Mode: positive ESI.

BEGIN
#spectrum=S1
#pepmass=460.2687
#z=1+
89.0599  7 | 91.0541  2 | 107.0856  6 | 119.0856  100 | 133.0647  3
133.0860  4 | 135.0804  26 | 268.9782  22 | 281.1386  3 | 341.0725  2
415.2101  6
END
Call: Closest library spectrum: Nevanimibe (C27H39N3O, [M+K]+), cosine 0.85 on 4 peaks; too weak to name it. Ranked ion formulas (unconfirmed): C26H38NO6+ (score 0.20, explains 77%). tR 340 s.

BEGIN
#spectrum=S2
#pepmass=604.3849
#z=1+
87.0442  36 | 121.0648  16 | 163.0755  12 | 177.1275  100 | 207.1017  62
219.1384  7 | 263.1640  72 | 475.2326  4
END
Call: [M+NH4]+ of C34H50O8, probably Cc1cc(CCC(=O)OCCOCCOCCOC(=O)CCc2cc(C)c(O)c(C(C)(C)C)c2)cc(C(C)(C)C)c1O. Class: Benzene and substituted derivatives. Estimated probability 0.85. tR 338 s.
Structure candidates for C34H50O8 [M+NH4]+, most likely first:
Cc1cc(CCC(=O)OCCOCCOCCOC(=O)CCc2cc(C)c(O)c(C(C)(C)C)c2)cc(C(C)(C)C)c1O 85%
none of these 15%
Peaks:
263.1640: C16H23O3+ (*CCOC(=O)CCc1cc(C)c(O)c(C(C)(C)C)c1)
219.1384: C14H19O2+ (*C(=O)CCc1cc(C)c(O)c(C(C)(C)C)c1)
207.1017: C12H15O3+
177.1275: C12H17O+ (*Cc1cc(C)c(O)c(C(C)(C)C)c1)
163.0755: C10H11O2+
121.0648: C8H9O+
87.0442: C4H7O2+

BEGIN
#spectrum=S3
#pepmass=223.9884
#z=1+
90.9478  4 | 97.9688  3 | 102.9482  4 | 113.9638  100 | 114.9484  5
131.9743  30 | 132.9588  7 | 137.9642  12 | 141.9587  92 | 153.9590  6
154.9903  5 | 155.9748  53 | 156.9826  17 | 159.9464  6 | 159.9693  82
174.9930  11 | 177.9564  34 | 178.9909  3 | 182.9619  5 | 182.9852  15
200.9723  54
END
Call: Reads as inorganic or metal-containing ion. Estimated probability 0.80. tR 315 s.

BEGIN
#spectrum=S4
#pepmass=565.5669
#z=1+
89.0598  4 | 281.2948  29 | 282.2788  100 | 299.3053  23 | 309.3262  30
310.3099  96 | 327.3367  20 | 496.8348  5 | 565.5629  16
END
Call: Likely N-[2-(hexadecanoylamino)ethyl]octadecanamide, CCCCCCCCCCCCCCCCCC(=O)NCCNC(=O)CCCCCCCCCCCCCCC or a close isomer (C36H72N2O2, [M+H]+). Class: Fatty Acyls. Estimated probability 0.73. tR 337 s.
Structure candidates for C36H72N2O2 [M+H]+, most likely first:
N-[2-(hexadecanoylamino)ethyl]octadecanamide, CCCCCCCCCCCCCCCCCC(=O)NCCNC(=O)CCCCCCCCCCCCCCC 73%
none of these 27%
Peaks:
565.5629: C36H73N2O2+ (precursor)
327.3367: C20H43N2O+
310.3099: C20H40NO+
309.3262: C20H41N2+
299.3053: C18H39N2O+
282.2788: C18H36NO+
281.2948: C18H37N2+

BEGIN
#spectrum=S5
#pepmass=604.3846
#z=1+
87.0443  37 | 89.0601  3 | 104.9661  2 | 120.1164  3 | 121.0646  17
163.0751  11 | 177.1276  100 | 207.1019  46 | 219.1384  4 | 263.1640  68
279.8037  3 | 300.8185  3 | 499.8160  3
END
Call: [M+NH4]+ of C34H50O8, probably Cc1cc(CCC(=O)OCCOCCOCCOC(=O)CCc2cc(C)c(O)c(C(C)(C)C)c2)cc(C(C)(C)C)c1O. Class: Benzene and substituted derivatives. Estimated probability 0.84. tR 321 s.
Structure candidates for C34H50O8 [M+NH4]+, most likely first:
Cc1cc(CCC(=O)OCCOCCOCCOC(=O)CCc2cc(C)c(O)c(C(C)(C)C)c2)cc(C(C)(C)C)c1O 84%
none of these 16%
Peaks:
263.1640: C16H23O3+ (*CCOC(=O)CCc1cc(C)c(O)c(C(C)(C)C)c1)
207.1019: C12H15O3+
177.1276: C12H17O+ (*Cc1cc(C)c(O)c(C(C)(C)C)c1)
163.0751: C10H11O2+
121.0646: C8H9O+
87.0443: C4H7O2+

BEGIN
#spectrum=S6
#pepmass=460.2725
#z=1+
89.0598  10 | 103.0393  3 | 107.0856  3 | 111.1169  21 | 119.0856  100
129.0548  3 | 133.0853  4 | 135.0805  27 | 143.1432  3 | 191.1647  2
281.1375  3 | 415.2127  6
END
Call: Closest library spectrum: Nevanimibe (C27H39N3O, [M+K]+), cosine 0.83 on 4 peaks; too weak to name it. Ranked ion formulas (unconfirmed): C23H42NO6S+ (score 0.32, explains 92%). tR 323 s.

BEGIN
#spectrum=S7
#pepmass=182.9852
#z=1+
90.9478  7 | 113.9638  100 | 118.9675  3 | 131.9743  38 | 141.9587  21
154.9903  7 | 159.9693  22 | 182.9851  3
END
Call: Reads as inorganic or metal-containing ion. Estimated probability 0.80. tR 323 s.

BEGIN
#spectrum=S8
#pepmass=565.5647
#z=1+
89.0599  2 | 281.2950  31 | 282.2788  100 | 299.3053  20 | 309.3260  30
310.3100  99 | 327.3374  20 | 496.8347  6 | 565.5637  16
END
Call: Likely N-[2-(hexadecanoylamino)ethyl]octadecanamide, CCCCCCCCCCCCCCCCCC(=O)NCCNC(=O)CCCCCCCCCCCCCCC or a close isomer (C36H72N2O2, [M+H]+). Class: Fatty Acyls. Estimated probability 0.73. tR 334 s.
Structure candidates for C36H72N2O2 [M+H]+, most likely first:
N-[2-(hexadecanoylamino)ethyl]octadecanamide, CCCCCCCCCCCCCCCCCC(=O)NCCNC(=O)CCCCCCCCCCCCCCC 73%
none of these 27%
Peaks:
565.5637: C36H73N2O2+ (precursor)
327.3374: C20H43N2O+
310.3100: C20H40NO+
309.3260: C20H41N2+
299.3053: C18H39N2O+
282.2788: C18H36NO+
281.2950: C18H37N2+

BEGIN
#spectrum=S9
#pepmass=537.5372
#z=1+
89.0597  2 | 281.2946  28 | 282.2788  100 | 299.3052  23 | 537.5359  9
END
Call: Likely N-[2-(hexadecanoylamino)ethyl]hexadecanamide, CCCCCCCCCCCCCCCC(=O)NCCNC(=O)CCCCCCCCCCCCCCC or a close isomer (C34H68N2O2, [M+H]+). Class: Fatty Acyls. Estimated probability 0.73. tR 338 s.
Structure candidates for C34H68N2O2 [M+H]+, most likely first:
N-[2-(hexadecanoylamino)ethyl]hexadecanamide, CCCCCCCCCCCCCCCC(=O)NCCNC(=O)CCCCCCCCCCCCCCC 73%
2-hexyl-N-[2-(2-hexyldecanoylamino)ethyl]decanamide, CCCCCCCCC(CCCCCC)C(=O)NCCNC(=O)C(CCCCCC)CCCCCCCC 4%
none of these 23%
Peaks:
537.5359: C34H69N2O2+ (precursor)
299.3052: C18H39N2O+
282.2788: C18H36NO+
281.2946: C18H37N2+

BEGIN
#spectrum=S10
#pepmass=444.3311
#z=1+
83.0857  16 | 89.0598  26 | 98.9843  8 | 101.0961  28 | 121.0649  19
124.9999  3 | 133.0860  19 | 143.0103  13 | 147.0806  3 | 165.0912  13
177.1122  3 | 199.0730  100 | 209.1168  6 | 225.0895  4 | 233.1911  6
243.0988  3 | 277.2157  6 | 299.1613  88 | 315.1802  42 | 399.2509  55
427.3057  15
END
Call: Composition C24H46NO6+; not identified further. A better scan would help confirm this. Much of the strong signal is not assigned to this ion. tR 317 s.

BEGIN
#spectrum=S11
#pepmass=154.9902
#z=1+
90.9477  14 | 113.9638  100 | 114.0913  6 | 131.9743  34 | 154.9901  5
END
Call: Reads as inorganic or metal-containing ion. Estimated probability 0.80. tR 322 s.

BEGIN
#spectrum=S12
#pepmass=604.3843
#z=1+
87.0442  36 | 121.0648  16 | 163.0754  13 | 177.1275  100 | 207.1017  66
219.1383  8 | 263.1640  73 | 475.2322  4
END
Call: [M+NH4]+ of C34H50O8, probably Cc1cc(CCC(=O)OCCOCCOCCOC(=O)CCc2cc(C)c(O)c(C(C)(C)C)c2)cc(C(C)(C)C)c1O. Class: Benzene and substituted derivatives. Estimated probability 0.85. tR 332 s.
Structure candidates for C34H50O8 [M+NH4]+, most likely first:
Cc1cc(CCC(=O)OCCOCCOCCOC(=O)CCc2cc(C)c(O)c(C(C)(C)C)c2)cc(C(C)(C)C)c1O 85%
none of these 15%
Peaks:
263.1640: C16H23O3+ (*CCOC(=O)CCc1cc(C)c(O)c(C(C)(C)C)c1)
219.1383: C14H19O2+ (*C(=O)CCc1cc(C)c(O)c(C(C)(C)C)c1)
207.1017: C12H15O3+
177.1275: C12H17O+ (*Cc1cc(C)c(O)c(C(C)(C)C)c1)
163.0754: C10H11O2+
121.0648: C8H9O+
87.0442: C4H7O2+

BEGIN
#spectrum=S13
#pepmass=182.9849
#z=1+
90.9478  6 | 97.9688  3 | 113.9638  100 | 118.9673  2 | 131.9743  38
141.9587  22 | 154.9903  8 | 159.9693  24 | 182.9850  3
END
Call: Reads as inorganic or metal-containing ion. Estimated probability 0.80. tR 329 s.

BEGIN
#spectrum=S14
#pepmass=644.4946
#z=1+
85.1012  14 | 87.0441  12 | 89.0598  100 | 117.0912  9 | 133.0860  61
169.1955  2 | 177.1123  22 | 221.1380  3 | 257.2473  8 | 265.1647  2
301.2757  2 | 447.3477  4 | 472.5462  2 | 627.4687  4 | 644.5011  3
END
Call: Tentatively CCCCCCCCCCCCOCCOCCOCCOCCOCCOCCOCCOCCOCCOCCO or a related isomer (C32H66O11, [M+NH4]+). Class: Organooxygen compounds. Estimated probability 0.67. tR 327 s.
Structure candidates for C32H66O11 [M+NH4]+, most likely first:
CCCCCCCCCCCCOCCOCCOCCOCCOCCOCCOCCOCCOCCOCCO 67%
CC(C)CC(C)CC(CC(C)C)OCCOCCOCCOCCOCCOCCOCCOCCOCCOCCO 3%
none of these 30%
Peaks:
644.5011: C32H70NO11+ (precursor)
257.2473: C16H33O2+
177.1123: C8H17O4+
133.0860: C6H13O3+
117.0912: C6H13O2+
89.0598: C4H9O2+
87.0441: C4H7O2+
85.1012: C6H13+

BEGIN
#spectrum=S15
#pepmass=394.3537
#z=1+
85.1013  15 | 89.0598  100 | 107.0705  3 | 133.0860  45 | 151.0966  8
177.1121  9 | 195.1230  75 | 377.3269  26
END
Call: C21H48NO5+; most likely C21H44O5 as [M+NH4]+. No structure assigned. Class: Organooxygen compounds. A better scan would help confirm this. Estimated probability 0.91. tR 339 s.
Structure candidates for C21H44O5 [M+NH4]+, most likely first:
2-[2-[2-(2-tridecoxyethoxy)ethoxy]ethoxy]ethanol, CCCCCCCCCCCCCOCCOCCOCCOCCO 12%
2-[2-[2-(2-tridecan-7-yloxyethoxy)ethoxy]ethoxy]ethanol, CCCCCCC(CCCCCC)OCCOCCOCCOCCO 6%
CCCCCCCCCCCC(C)OCCOCCOCCOCCO (in silico) 4%
none of these 78%
Peaks:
377.3269: C21H45O5+ (loss of NH3)
195.1230: C8H19O5+
151.0966: C6H15O4+
85.1013: C6H13+

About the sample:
Mass spectrometer: Q-Exactive
Study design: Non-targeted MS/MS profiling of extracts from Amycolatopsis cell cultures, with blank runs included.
Run type: blank
Method: Q-Exactive LC-MS/MS
Project: Amycolatopsis Extracts
